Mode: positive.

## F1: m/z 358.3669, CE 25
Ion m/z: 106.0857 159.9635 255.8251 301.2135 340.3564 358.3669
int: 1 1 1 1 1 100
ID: Ion formula C22H48NO2+; adduct and structure open. Observed at 14.7 min.

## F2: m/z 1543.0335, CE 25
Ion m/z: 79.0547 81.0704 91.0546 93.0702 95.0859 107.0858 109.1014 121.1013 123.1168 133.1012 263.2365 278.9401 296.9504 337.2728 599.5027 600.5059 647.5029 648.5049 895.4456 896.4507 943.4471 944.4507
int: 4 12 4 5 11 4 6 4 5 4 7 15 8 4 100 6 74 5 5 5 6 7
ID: Best ion formula, uncertain: C87H150NO17P2+. Much of the strong signal is not assigned to this ion. Observed at 14.8 min.

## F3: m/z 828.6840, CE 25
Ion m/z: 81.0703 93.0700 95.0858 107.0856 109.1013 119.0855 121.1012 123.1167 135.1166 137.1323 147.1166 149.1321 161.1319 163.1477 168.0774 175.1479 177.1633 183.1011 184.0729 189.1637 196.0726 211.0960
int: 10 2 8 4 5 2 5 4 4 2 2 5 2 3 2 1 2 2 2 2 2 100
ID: Best ion formula, uncertain: C55H90NO4+. Confidence 0.52. Observed at 14.8 min.
Peak assignments: 81.0703 = C6H9+; 95.0858 = C7H11+; 109.1013 = C8H13+; 121.1012 = C9H13+; 123.1167 = C9H15+; 149.1321 = C11H17+; 211.0960 = C11H15O4+

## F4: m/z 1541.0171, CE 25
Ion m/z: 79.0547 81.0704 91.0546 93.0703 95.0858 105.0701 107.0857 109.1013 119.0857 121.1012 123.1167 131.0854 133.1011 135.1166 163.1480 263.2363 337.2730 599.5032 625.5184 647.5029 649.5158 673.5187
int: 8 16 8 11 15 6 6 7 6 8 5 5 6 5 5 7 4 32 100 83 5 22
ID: Best ion formula, uncertain: C87H148NO17P2+. Much of the strong signal is not assigned to this ion. Observed at 14.9 min.

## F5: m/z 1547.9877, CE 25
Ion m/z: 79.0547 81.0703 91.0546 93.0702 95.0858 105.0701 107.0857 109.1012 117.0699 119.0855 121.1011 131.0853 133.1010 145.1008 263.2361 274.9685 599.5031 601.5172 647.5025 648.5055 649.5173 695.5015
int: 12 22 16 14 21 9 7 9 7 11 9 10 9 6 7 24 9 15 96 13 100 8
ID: Best ion formula, uncertain: C89H145O17P2+. This ion alone may not settle the call. Much of the strong signal is not assigned to this ion. Observed at 14.9 min.

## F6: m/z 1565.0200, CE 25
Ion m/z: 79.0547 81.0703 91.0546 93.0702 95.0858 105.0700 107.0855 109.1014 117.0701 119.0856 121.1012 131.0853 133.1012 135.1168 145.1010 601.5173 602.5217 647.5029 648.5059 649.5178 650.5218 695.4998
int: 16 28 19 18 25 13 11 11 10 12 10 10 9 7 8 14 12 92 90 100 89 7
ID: Best ion formula, uncertain: C89H148NO17P2+. Much of the strong signal is not assigned to this ion. Observed at 14.9 min.

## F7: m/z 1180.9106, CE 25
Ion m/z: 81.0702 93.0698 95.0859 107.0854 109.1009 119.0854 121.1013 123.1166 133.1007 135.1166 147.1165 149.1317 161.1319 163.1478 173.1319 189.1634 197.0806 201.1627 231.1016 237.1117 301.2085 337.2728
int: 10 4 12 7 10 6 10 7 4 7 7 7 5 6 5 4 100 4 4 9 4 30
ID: Small ions: 163.1478 C12H19+, 147.1165 C11H15+, 135.1166 C10H15+, 123.1166 C9H15+, 121.1013 C9H13+, 119.0854 C9H11+, 109.1009 C8H13+, 107.0854 C8H11+, 95.0859 C7H11+, 81.0702 C6H9+. Formula: undetermined. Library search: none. Observed at 15.0 min.

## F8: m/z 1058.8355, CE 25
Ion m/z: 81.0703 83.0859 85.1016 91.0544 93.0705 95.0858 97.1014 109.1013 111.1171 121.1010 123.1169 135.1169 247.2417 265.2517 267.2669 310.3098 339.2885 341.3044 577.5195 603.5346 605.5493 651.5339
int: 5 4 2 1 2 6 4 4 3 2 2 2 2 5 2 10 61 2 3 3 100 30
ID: Small ions: 95.0858 C7H11+, 81.0703 C6H9+. Formula: undetermined. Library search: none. Observed at 15.0 min.

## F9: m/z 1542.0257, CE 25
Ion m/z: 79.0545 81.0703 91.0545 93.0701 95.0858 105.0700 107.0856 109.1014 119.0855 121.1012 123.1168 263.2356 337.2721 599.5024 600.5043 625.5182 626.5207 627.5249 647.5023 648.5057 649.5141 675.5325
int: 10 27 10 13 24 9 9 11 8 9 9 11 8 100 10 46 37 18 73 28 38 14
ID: Best ion formula, uncertain: C87H148NO17P2+. What was isolated is the M+1 isotope of that ion. Observed at 15.1 min.

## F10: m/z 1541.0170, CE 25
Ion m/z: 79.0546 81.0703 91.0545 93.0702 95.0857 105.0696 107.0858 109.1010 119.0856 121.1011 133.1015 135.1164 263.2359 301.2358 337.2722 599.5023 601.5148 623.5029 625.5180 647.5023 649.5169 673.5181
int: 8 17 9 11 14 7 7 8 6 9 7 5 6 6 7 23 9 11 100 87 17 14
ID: Best ion formula, uncertain: C87H148NO17P2+. Much of the strong signal is not assigned to this ion. Observed at 15.1 min.

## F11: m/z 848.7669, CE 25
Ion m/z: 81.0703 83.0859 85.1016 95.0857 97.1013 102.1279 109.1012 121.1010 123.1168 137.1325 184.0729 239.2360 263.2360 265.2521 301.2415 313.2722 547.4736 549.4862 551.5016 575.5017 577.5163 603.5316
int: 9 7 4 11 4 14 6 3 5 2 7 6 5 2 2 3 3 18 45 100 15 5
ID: Ion formula C53H102NO6+; adduct and structure open. Observed at 15.2 min.

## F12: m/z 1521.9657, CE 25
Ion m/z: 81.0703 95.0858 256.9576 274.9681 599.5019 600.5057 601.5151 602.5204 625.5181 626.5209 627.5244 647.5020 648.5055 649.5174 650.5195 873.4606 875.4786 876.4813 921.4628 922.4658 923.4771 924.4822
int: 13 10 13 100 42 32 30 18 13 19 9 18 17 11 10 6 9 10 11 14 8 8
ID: Best ion formula, uncertain: C85H144NaO17P2+. This ion alone may not settle the call. Much of the strong signal is not assigned to this ion. The spectrum may be mixed. Observed at 15.2 min.

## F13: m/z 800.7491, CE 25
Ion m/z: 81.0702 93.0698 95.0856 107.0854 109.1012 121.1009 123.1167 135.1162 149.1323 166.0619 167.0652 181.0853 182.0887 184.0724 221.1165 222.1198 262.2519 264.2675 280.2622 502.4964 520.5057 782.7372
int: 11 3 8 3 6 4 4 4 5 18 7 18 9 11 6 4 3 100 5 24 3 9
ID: Small ions: 109.1012 C8H13+, 95.0856 C7H11+, 81.0702 C6H9+. Formula: undetermined. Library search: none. The spectrum may be mixed. Observed at 15.2 min.

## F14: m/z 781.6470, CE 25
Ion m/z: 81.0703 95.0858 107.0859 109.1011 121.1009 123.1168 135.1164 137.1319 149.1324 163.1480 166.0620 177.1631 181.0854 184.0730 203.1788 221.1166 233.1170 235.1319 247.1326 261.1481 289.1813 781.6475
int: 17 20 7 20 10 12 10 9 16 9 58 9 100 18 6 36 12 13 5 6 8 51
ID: Small ions: 163.1480 C12H19+, 149.1324 C11H17+, 135.1164 C10H15+, 123.1168 C9H15+, 121.1009 C9H13+, 109.1011 C8H13+, 107.0859 C8H11+, 95.0858 C7H11+, 81.0703 C6H9+. Formula: undetermined. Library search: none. Observed at 15.2 min.

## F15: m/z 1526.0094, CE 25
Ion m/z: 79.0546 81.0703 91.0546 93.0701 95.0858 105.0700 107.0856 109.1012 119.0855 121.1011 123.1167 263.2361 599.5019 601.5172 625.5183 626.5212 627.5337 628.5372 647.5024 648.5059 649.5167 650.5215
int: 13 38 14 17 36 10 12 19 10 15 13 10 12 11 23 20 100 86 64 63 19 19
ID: Best ion formula, uncertain: C87H147O17P2+. Much of the strong signal is not assigned to this ion. Observed at 15.3 min.

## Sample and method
Sample origin: Mus musculus
Acquired on: Thermo Q Exactive Plus Orbitrap
Sample: time: 3 h NAC; material: liver; treatment: 24 h fasting then N-acetylcysteine; genotype: wild type; method: positive mode, reversed phase C18; chromatography: Reversed phase; ACQUITY UPLC CSH C18 (100 x 2.1mm,1.7um)
Title: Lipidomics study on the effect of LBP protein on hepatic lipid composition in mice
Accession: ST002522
